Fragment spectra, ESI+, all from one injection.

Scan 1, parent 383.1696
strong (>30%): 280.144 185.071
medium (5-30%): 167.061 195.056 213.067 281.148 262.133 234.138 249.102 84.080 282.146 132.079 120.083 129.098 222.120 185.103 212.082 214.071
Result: Tentative composition C20H23N4O4+. Retention time: 5.5 min.
Assigned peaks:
  m/z 84.080 C5H10N+
  m/z 132.079 C9H10N+
  m/z 167.061 C11H7N2+
  m/z 185.071 C11H9N2O+ (C9H14N2O3 lost)
  m/z 185.103 C7H13N4O2+ (C13H10O2 lost)
  m/z 195.056 C12H7N2O+ (C8H16N2O3 lost)
  m/z 212.082 C12H10N3O+ (C8H13NO3 lost)
  m/z 213.067 C12H9N2O2+ (C8H14N2O2 lost)
  m/z 249.102 C16H13N2O+ (C4H10N2O3 lost)
  m/z 262.133 C17H16N3+ (C3H7NO4 lost)
  m/z 280.144 C17H18N3O+ (C3H5NO3 lost)

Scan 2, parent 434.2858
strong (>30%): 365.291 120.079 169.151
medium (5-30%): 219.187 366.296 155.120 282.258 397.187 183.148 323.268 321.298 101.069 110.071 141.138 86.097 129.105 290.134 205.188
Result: By mass alone: 141.138 C8H17N2+, 86.097 C5H12N+. Possible markers: 86.097 (leucine or isoleucine immonium). No formula scored well. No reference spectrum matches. Retention time: 5.0 min.

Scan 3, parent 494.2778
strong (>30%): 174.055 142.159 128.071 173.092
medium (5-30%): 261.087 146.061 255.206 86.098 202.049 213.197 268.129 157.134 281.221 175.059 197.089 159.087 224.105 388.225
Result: By mass alone: 142.159 C9H20N+, 86.098 C5H12N+. Possible markers: 86.098 (leucine or isoleucine immonium). No formula scored well. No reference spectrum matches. Retention time: 5.1 min.

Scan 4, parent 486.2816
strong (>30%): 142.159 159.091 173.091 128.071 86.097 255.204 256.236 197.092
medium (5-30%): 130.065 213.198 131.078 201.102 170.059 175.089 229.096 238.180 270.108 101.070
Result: By mass alone: 142.159 C9H20N+, 101.070 C4H9N2O+, 86.097 C5H12N+. Possible markers: 86.097 (leucine or isoleucine immonium). No formula scored well. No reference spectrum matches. Retention time: 5.0 min.

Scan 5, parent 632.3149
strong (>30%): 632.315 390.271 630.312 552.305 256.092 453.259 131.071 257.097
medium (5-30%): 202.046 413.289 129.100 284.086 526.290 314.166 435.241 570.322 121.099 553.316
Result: No formula scored well. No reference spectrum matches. Retention time: 5.7 min.

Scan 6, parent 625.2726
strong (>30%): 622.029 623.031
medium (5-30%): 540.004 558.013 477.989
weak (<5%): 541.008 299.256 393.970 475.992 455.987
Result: Tentative composition C24H51O14P2+. This scan alone may not settle the call. Some main peaks are unassigned, so the spectrum may be mixed. Retention time: 5.8 min.

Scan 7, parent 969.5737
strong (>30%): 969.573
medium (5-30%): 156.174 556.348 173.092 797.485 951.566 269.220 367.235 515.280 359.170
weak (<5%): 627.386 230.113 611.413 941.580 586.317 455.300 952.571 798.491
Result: Neutral losses: H2O to 951.566, CO to 941.580. By mass alone: 156.174 C10H22N+. No formula scored well. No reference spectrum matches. Retention time: 5.5 min.

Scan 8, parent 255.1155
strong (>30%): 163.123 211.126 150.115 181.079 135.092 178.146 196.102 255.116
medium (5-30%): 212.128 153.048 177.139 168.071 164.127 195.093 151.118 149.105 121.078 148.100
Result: Ion C12H19N2O2S+, likely [M+H]+ of C12H18N2O2S; structure open. Retention time: 5.4 min.
Assigned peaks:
  m/z 135.092 C8H11N2+ (C4H8O2S lost)
  m/z 153.048 C7H9N2S+ (C5H10O2 lost)
  m/z 163.123 C10H15N2+ (C2H4O2S lost)
  m/z 177.139 C11H17N2+ (CH2O2S lost)
  m/z 181.079 C9H13N2S+ (C3H6O2 lost)
  m/z 211.126 C11H19N2S+ (CO2 lost)
  m/z 255.116 C12H19N2O2S+ (precursor)

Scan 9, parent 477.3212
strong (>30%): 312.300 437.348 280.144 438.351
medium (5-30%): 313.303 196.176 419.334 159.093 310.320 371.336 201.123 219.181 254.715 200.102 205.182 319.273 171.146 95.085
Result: No formula scored well. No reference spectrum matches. Retention time: 5.4 min.

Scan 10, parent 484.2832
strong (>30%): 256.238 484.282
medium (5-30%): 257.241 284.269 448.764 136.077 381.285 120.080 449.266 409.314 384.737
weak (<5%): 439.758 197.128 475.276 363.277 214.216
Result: Candidate ion formulas, none certain: C25H43NO6P+, score 0.17. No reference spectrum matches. Retention time: 4.9 min.

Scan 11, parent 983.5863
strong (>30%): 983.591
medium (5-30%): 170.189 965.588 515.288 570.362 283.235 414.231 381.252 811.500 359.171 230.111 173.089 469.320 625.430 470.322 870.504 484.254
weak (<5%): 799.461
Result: By mass alone: 170.189 C11H24N+. No formula scored well. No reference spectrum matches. Retention time: 5.7 min.

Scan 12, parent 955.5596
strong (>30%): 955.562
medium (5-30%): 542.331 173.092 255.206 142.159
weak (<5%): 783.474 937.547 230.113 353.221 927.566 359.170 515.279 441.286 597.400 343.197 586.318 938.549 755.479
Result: Neutral losses: H2O to 937.547, CO to 927.566. By mass alone: 142.159 C9H20N+. No formula scored well. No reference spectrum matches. Retention time: 5.2 min.

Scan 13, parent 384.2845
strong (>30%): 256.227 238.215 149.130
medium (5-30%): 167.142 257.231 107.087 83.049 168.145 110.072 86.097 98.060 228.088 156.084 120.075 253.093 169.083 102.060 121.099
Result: By mass alone: 107.087 C8H11+, 86.097 C5H12N+. Candidate ion formulas, none certain: C20H38N3O4+, score 0.20. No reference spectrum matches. Retention time: 5.1 min.

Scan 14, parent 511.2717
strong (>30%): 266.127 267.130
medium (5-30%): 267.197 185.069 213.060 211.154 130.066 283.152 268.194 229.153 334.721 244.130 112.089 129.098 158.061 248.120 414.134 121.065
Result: No formula scored well. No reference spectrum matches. Retention time: 5.7 min.

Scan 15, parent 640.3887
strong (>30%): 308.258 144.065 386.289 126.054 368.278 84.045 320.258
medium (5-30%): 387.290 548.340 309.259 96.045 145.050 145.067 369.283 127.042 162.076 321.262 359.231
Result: Ion C30H58NO13+, likely [M+H]+ of C30H57NO13; structure open. Retention time: 5.6 min.
Assigned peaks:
  m/z 84.045 C4H6NO+
  m/z 96.045 C5H6NO+
  m/z 126.054 C6H8NO2+
  m/z 144.065 C6H10NO3+
  m/z 145.050 C6H9O4+
  m/z 162.076 C6H12NO4+
  m/z 308.258 C19H34NO2+
  m/z 320.258 C20H34NO2+
  m/z 368.278 C21H38NO4+
  m/z 386.289 C21H40NO5+
  m/z 548.340 C27H50NO10+ (C3H8O3 lost)

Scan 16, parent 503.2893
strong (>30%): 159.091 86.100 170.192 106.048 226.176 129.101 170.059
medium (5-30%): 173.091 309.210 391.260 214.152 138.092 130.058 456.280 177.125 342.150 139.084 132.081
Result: By mass alone: 170.192 C11H24N+, 106.048 C3H8NO3+. No formula scored well. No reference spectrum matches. Retention time: 5.7 min.

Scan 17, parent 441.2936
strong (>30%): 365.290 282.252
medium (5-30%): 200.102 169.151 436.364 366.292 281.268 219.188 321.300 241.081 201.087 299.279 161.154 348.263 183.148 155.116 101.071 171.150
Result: By mass alone: 161.154 C9H21O2+, 101.071 C4H9N2O+. No formula scored well. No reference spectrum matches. Retention time: 4.9 min.

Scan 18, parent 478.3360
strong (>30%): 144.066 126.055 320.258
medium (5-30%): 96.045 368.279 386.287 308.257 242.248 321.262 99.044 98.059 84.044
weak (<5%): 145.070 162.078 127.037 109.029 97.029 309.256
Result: Tentative composition C24H48NO8+. Retention time: 5.8 min.
Assigned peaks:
  m/z 84.044 C4H6NO+
  m/z 96.045 C5H6NO+
  m/z 97.029 C5H5O2+
  m/z 98.059 C5H8NO+
  m/z 99.044 C5H7O2+
  m/z 109.029 C6H5O2+
  m/z 126.055 C6H8NO2+
  m/z 144.066 C6H10NO3+
  m/z 242.248 C15H32NO+
  m/z 368.279 C21H38NO4+ (C3H10O4 lost)
  m/z 386.287 C21H40NO5+ (C3H8O3 lost)

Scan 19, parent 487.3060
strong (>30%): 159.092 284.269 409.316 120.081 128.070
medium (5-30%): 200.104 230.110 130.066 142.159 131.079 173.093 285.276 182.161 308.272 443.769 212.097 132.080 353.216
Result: By mass alone: 142.159 C9H20N+. No formula scored well. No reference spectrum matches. Retention time: 5.2 min.

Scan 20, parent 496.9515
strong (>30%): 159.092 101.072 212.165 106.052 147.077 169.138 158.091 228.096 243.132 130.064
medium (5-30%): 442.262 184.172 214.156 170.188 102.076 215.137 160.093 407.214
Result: By mass alone: 101.072 C4H9N2O+. No formula scored well. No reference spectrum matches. Retention time: 5.6 min.

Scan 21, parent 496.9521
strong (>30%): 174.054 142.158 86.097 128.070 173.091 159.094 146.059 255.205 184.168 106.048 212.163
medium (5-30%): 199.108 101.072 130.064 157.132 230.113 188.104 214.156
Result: By mass alone: 142.158 C9H20N+, 106.048 C3H8NO3+, 101.072 C4H9N2O+, 86.097 C5H12N+. Possible markers: 86.097 (leucine or isoleucine immonium). No formula scored well. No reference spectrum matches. Retention time: 5.1 min.

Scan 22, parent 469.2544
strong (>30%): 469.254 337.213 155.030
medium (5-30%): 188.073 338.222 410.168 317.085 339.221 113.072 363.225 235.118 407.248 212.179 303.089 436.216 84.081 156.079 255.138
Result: Neutral losses: C5H8O4 to 337.213. By mass alone: 113.072 C5H9N2O+, 84.081 C5H10N+. Candidate ion formulas, none certain: C23H37N2O8+, score 0.08. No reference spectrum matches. Retention time: 5.8 min.

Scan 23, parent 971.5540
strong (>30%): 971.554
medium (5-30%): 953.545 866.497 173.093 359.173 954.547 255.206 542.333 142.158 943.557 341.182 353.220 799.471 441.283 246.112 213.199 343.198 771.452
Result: Neutral losses: H2O to 953.545, CO to 943.557. By mass alone: 142.158 C9H20N+. No formula scored well. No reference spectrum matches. Retention time: 5.0 min.

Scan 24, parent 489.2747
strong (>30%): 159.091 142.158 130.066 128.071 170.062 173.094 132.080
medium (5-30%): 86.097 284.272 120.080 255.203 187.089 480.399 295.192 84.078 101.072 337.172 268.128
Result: By mass alone: 142.158 C9H20N+, 101.072 C4H9N2O+, 86.097 C5H12N+. Possible markers: 86.097 (leucine or isoleucine immonium). No formula scored well. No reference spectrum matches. Retention time: 5.3 min.

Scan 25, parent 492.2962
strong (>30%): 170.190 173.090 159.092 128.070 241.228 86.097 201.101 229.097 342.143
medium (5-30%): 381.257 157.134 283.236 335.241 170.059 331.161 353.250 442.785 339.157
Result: By mass alone: 170.190 C11H24N+, 86.097 C5H12N+. Possible markers: 86.097 (leucine or isoleucine immonium). No formula scored well. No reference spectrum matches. Retention time: 5.7 min.

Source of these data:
Source given for the study: environmental samples
MS platform: maXis
Preparation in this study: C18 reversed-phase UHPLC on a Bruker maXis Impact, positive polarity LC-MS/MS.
Material: bacterial isolate
Setting: cave
Study: Cave Bacteria Metabolic Profiling
Keywords: Cave Bacteria
Repository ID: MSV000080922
